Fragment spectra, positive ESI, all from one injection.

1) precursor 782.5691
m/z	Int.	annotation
146.983	14	C4H4O4P+
184.073	100	C5H15NO4P+
185.076	5
203.183	4
381.303	7
465.234	4
542.126	4
575.495	4
577.496	5	C33H70O5P+
577.531	6
597.486	7
598.493	7
599.498	9
721.469	11
780.554	13
782.562	12	C44H81NO8P+ precursor
Interpretation: Ion formula probably C44H81NO8P+. Likely class: Glycerophospholipids. Estimated probability 0.70. RT = 698 s

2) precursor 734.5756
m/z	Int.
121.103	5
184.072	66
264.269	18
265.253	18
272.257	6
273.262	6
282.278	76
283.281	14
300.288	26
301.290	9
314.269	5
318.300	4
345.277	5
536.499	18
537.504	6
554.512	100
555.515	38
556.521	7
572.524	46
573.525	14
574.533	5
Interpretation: Losses from the precursor: C6H10O5 to 572.524, C6H12O6 to 554.512. No confident formula. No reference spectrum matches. RT = 741 s

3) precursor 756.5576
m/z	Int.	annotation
184.073	100	C5H15NO4P+
754.051	5
756.560	98	C42H79NO8P+ precursor
Interpretation: Ion C42H79NO8P+, likely [M+H]+ of C42H78NO8P; structure open. Likely class: Glycerophospholipids. This scan alone may not settle the call. Estimated probability 0.81. RT = 743 s

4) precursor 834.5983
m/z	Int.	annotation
98.986	8
109.099	6
146.983	35	C4H4O4P+
184.072	100	C5H15NO4P+
184.101	6
184.108	7	C6H19NO3P+
313.193	6
341.239	6
341.305	9	C21H41O3+
355.191	6	C22H27O4+
361.256	6
372.247	6
435.713	7
491.251	7
575.506	8
576.509	8
578.508	6
627.521	10
649.503	8
649.515	7
651.531	19
652.537	17	C39H75NO4P+
722.651	7
763.020	8
771.996	6
773.499	9
832.567	7
834.588	29
Interpretation: Ion C48H85NO8P+, likely [M+H]+ of C48H84NO8P; structure open. Likely class: Glycerophospholipids. Estimated probability 0.94. RT = 748 s

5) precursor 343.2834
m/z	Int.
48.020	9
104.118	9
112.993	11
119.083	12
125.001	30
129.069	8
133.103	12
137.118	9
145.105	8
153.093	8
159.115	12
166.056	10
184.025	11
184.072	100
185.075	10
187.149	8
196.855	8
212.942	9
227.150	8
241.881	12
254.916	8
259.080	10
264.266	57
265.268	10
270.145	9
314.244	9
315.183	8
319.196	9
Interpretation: Fragments with one fitting formula: 104.118 C4H14N3+. No confident formula. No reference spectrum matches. RT = 751 s

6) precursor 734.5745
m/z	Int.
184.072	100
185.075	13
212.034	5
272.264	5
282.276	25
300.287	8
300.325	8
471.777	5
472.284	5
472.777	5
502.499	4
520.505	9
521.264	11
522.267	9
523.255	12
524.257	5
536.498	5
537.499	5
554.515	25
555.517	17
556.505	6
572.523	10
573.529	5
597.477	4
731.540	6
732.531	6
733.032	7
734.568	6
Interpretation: Losses from the precursor: C6H12O6 to 554.515. No confident formula. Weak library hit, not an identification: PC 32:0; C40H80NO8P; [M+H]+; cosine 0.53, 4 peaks. RT = 755 s

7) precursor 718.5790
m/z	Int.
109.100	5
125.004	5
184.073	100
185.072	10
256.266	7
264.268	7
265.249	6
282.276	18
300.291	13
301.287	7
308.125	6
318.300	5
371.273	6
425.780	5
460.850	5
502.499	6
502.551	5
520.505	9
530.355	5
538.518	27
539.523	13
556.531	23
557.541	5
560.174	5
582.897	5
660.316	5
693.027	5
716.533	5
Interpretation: Losses from the precursor: C6H10O5 to 556.531, C6H12O6 to 538.518. No confident formula. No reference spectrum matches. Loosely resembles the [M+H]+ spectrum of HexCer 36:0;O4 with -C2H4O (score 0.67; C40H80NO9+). RT = 759 s

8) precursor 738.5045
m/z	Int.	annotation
91.053	11	C7H7+
109.101	18	C8H13+
133.100	19	C10H13+
135.122	10
155.010	10	C3H8O5P+
159.122	11
184.074	92	C5H15NO4P+
185.078	26
199.149	16	C15H19+
261.214	13
263.239	12
265.255	10	C18H33O+
272.249	11
282.278	17	C18H36NO+
300.301	10
301.302	13
306.277	22	C20H36NO+
335.257	10	C21H35O3+
448.219	12
555.516	12	C38H67O2+
556.525	13
574.533	15
595.477	18
597.486	100	C39H65O4+
598.486	53
599.482	14	C35H68O5P+
600.500	14	C38H66NO4+
610.971	11
Interpretation: Ion formula probably C41H73NO8P+. Likely class: Glycerophospholipids. Estimated probability 0.86. RT = 760 s

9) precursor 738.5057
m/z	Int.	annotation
94.080	10
135.139	10
137.139	11
142.127	10
161.135	9
167.067	9
184.073	100	C5H15NO4P+
185.073	14
259.099	10
261.223	12	C18H29O+
279.744	9
282.272	15
304.277	11
335.265	10
335.298	9
388.252	10
395.339	9
554.513	12	C34H68NO4+
555.515	21	C38H67O2+
573.522	10	C38H69O3+
596.467	10
597.484	84
598.488	39
599.492	19
698.492	9
717.828	11
735.447	9
736.515	10
Interpretation: Ion formula probably C41H73NO8P+. Likely class: Glycerophospholipids. Estimated probability 0.85. RT = 761 s

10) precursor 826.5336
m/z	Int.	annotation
93.074	6
98.987	5
104.112	6
125.002	5
133.047	5
146.978	13
148.060	6	C5H10NO4+
184.073	100	C5H15NO4P+
305.983	18
401.775	6
487.213	7
526.339	6
589.721	5
604.887	5
621.501	7
622.480	8
643.465	20
644.476	10	C39H67NO4P+
668.496	5
678.477	7
725.570	7
741.422	6
759.452	5
767.458	11	C45H68O8P+ (loss of C3H9N)
768.464	23	C44H67NO8P+ (loss of C4H10)
808.599	6
824.559	5
826.540	27	C48H77NO8P+ precursor
Interpretation: Ion formula probably C48H77NO8P+. Estimated probability 0.76. RT = 764 s

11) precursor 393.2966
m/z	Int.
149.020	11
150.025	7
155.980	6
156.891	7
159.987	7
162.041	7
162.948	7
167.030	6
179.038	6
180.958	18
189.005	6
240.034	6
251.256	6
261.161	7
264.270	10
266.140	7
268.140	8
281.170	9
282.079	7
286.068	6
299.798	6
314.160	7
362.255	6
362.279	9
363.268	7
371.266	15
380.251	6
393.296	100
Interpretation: Ion formula probably C22H42NaO4+. The call may need more than this one scan. RT = 765 s

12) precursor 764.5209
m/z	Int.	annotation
121.102	6	C9H13+
135.119	5
164.011	6	C4H7NO4P+
171.118	4	C13H15+
184.073	84	C5H15NO4P+
185.078	9
185.136	5
186.073	5
201.163	7	C15H21+
203.179	7	C15H23+
265.255	5
308.299	5
330.277	4	C22H36NO+
337.275	15	C21H37O3+
338.274	5
339.287	23	C21H39O3+
340.293	6
582.538	4
621.482	7
623.500	100
624.503	34
625.507	13
762.599	4
Interpretation: Ion formula C43H75NO8P+; adduct and structure open. Likely class: Glycerophospholipids. Estimated probability 0.99. RT = 780 s

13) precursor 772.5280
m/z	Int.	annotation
91.059	8
95.085	7	C7H11+
105.070	11	C8H9+
107.085	7	C8H11+
119.087	7
124.997	8
145.098	6
161.129	7
184.073	100	C5H15NO4P+
185.075	10
187.121	9
203.140	8
203.180	7	C15H23+
223.145	6	C10H24O3P+
290.286	9	C20H36N+
291.290	7
293.228	7	C22H29+
303.267	7	C21H35O+
354.280	8	C24H36NO+
361.283	8
385.272	79
386.277	33
388.260	20
389.270	7	C24H37O4+
462.297	7
631.508	18	C43H67O3+
633.523	9	C43H69O3+
770.561	8
Interpretation: Ion formula probably C45H75NO7P+. Likely class: Glycerophospholipids. Estimated probability 0.90. RT = 782 s

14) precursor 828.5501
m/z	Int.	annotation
146.982	45	C2H5NaO4P+
184.073	100
185.075	5
337.274	7
489.240	4
623.503	12
645.485	65
646.487	35
647.488	8
769.474	47	C43H71NaO8P+ (loss of C3H9N)
770.479	24
771.481	7
828.550	69	C46H80NNaO8P+ precursor
Interpretation: Ion formula probably C46H80NNaO8P+. Likely class: Glycerophospholipids. Estimated probability 0.89. RT = 783 s

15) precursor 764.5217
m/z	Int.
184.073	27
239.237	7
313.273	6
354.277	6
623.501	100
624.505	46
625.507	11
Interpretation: Ion formula C43H75NO8P+; adduct and structure open. RT = 786 s

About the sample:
Organism or sample type: Mus musculus
Mass spectrometer: maXis
Preparation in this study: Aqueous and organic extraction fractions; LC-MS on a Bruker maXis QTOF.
Sample metadata: extract: aqueous
Dataset: Mouse dataset
MassIVE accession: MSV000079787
